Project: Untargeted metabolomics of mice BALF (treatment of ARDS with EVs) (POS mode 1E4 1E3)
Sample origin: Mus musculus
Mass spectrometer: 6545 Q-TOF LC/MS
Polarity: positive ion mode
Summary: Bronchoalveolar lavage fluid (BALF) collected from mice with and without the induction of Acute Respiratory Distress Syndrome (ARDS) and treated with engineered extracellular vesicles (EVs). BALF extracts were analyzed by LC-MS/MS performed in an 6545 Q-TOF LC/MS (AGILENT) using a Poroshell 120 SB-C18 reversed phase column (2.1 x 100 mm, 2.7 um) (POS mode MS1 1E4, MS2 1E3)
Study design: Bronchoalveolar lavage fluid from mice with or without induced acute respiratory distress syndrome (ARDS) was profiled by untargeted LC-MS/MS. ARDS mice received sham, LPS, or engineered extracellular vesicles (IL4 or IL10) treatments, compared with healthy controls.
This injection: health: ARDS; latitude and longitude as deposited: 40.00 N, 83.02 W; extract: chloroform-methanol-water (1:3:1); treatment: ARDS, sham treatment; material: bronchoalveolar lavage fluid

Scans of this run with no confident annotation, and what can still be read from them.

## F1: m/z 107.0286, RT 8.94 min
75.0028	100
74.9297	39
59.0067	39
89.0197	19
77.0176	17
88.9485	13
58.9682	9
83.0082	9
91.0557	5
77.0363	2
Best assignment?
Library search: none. No confident formula. Precursor loses CH2O to 77.0176, CH4O to 75.0028.

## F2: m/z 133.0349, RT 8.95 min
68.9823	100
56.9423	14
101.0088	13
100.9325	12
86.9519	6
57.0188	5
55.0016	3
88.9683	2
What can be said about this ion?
Reads as magnesium adduct ion (MgC3H9O4+).

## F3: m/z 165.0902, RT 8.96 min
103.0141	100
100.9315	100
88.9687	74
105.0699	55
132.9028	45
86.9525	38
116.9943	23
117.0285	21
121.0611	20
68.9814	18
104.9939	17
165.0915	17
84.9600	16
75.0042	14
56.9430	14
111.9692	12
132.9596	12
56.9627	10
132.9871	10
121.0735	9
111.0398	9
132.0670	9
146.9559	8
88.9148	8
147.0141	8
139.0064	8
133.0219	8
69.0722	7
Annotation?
Best ion formula, uncertain: C10H13O2+. A better scan would help confirm this. Much of the strong signal is not assigned to this ion.

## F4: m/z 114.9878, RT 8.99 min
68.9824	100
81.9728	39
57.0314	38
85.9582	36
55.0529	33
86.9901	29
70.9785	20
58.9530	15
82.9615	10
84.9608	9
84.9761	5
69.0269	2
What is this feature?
Reads as inorganic or metal-containing ion. A better scan would help confirm this.

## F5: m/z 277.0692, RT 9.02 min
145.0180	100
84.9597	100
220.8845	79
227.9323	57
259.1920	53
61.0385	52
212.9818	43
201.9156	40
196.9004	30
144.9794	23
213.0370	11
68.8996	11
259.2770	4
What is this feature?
Best ion formula, uncertain: C12H14NaO6+. Another ion of the same compound would help confirm this. Much of the strong signal is not assigned to this ion.

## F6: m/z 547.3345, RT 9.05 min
89.0598	100	C4H9O2+
133.0868	91	C6H13O3+
177.1121	17	C8H17O4+
87.0439	14	C4H7O2+
131.0696	7	C6H11O3+
91.0757	4
95.0886	3
115.0752	3
449.7357	3
183.1499	3
73.0646	2
133.1304	2
What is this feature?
Likely dodecaethylene glycol, OCCOCCOCCOCCOCCOCCOCCOCCOCCOCCOCCOCCO or a close isomer (C24H50O13, [M+H]+). Class: Organooxygen compounds.
Possible structures for C24H50O13 [M+H]+ (probability): dodecaethylene glycol, OCCOCCOCCOCCOCCOCCOCCOCCOCCOCCOCCOCCO, p=0.45 | something else, p=0.55

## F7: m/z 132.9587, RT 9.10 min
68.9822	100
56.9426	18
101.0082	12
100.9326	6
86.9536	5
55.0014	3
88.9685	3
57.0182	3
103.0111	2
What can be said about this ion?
Reads as inorganic or metal-containing ion.

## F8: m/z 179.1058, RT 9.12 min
147.0800	100	C10H11O+ loss of CH4O
59.0486	48	C3H7O+
116.9318	35
91.0218	23
105.0697	22	C8H9+ loss of C3H6O2
146.9352	16
147.0040	13
119.0870	13
129.0712	13	C10H9+ loss of CH6O2
91.0528	12
117.0908	11
146.9626	9
114.9547	8
160.9365	7
68.9807	7
117.0253	6
133.9054	6
91.0623	5
116.9853	5
131.0091	4
100.9286	4
85.9583	3
What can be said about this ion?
C11H15O2+; most likely C11H14O2 as [M+H]+. No structure assigned. A better scan would help confirm this.

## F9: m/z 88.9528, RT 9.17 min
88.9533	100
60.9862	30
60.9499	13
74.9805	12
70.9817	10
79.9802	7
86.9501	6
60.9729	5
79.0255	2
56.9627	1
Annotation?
Reads as inorganic or metal-containing ion. A better scan would help confirm this.

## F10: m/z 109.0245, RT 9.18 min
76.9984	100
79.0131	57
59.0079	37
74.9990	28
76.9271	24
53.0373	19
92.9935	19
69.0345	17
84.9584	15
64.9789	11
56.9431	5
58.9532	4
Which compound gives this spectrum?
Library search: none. No confident formula. Precursor loses CH2O to 79.0131, CH4O to 76.9984.

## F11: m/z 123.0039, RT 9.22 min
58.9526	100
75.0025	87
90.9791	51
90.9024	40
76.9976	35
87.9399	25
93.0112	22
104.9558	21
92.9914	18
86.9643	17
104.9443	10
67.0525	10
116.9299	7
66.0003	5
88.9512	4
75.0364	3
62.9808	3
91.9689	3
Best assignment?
Reads as inorganic or metal-containing ion. A better scan would help confirm this.

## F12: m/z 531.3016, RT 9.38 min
73.0287	100	C3H5O2+
89.0596	74	C4H9O2+
133.0856	54	C6H13O3+
94.0690	9
416.8974	8
467.2120	8
345.2076	7
87.0450	6	C4H7O2+
117.0537	6	C5H9O3+
153.0970	6
427.2489	6
414.8886	5
440.0943	5
463.7924	4
227.9636	4
263.0073	4
113.0596	4
81.0370	4
349.3306	4
79.0533	3
72.0770	3
408.0875	3
89.1087	2
Which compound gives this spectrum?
Best ion formula, uncertain: C23H47O13+.
Possible structures for C23H46O13 [M+H]+ (probability): O=C(O)CCOCCOCCOCCOCCOCCOCCOCCOCCOCCOCCO, p=0.11 | O=COCCOCCOCCOCCOCCOCCOCCOCCOCCOCCOCCO (in silico), p=0.07 | COC(=O)COCCOCCOCCOCCOCCOCCOCCOCCOCCOCCO, p=0.06 | something else, p=0.76

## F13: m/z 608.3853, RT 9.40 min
89.0603	100	C4H9O2+ from *CCOCCO
133.0848	73
79.0547	39	C6H7+
591.3577	22	C26H55O14+ loss of NH3
177.1131	21	C8H17O4+ from *CCOCCOCCOCCO
87.0446	18	C4H7O2+
219.1361	17
105.0703	15	C8H9+
97.0643	14	C6H9O+
73.0658	12	C4H9O+
308.1830	11
189.1277	11	C13H17O+
393.2250	11
169.0963	11
93.0667	10
192.1518	10
81.0717	9
107.0494	9	C7H7O+
489.2722	9
505.2913	8
481.2877	8
547.3368	7	C24H51O13+ from *OCCOCCOCCOCCOCCOCCOCCOCCOCCOCCOCCOCCO
211.1441	7
371.2234	7
183.1144	7
291.1604	7	C17H23O4+
369.0012	6
143.0677	6
Which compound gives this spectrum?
[M+NH4]+ of C26H54O14, probably HO-PEG13-OH, OCCOCCOCCOCCOCCOCCOCCOCCOCCOCCOCCOCCOCCO. Class: Organooxygen compounds.
Possible structures for C26H54O14 [M+NH4]+ (probability): HO-PEG13-OH, OCCOCCOCCOCCOCCOCCOCCOCCOCCOCCOCCOCCOCCO, p=0.83 | something else, p=0.17

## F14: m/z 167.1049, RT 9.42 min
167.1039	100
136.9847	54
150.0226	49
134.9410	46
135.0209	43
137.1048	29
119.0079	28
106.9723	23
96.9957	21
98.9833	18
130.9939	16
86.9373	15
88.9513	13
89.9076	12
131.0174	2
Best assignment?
Composition C8H16NaO2+; not identified further. Another ion of the same compound would help confirm this. Much of the strong signal is not assigned to this ion.

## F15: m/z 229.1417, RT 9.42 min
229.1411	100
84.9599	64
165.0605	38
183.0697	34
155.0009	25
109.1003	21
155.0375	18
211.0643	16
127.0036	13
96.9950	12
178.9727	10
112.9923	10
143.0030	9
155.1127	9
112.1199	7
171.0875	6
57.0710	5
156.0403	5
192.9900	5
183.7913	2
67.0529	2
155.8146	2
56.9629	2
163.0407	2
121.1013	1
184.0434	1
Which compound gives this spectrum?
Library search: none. No confident formula.

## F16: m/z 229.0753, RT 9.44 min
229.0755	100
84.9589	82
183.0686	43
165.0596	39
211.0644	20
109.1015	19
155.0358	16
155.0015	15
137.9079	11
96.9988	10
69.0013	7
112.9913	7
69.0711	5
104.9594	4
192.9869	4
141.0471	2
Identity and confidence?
Reads as calcium adduct ion (CaC9H17O4+).

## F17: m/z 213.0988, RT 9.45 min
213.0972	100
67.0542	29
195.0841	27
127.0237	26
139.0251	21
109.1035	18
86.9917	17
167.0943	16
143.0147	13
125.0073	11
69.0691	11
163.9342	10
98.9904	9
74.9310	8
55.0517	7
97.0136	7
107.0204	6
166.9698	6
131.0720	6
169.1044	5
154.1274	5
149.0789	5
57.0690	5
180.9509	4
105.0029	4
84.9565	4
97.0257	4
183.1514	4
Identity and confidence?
Best ion formula, uncertain: C8H13N4O3+.

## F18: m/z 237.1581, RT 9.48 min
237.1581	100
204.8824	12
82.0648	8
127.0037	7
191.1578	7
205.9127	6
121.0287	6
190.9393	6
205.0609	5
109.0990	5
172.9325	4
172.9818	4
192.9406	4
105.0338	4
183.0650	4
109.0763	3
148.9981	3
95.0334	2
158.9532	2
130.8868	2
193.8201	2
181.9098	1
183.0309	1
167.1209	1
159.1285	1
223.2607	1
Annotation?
Composition C11H22N2NaO2+; not identified further. Another ion of the same compound would help confirm this.

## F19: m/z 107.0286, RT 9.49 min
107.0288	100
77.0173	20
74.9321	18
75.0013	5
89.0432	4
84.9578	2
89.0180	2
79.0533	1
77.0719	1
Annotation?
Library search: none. No confident formula. Precursor loses H2O to 89.0180, CH2O to 77.0173, CH4O to 75.0013.
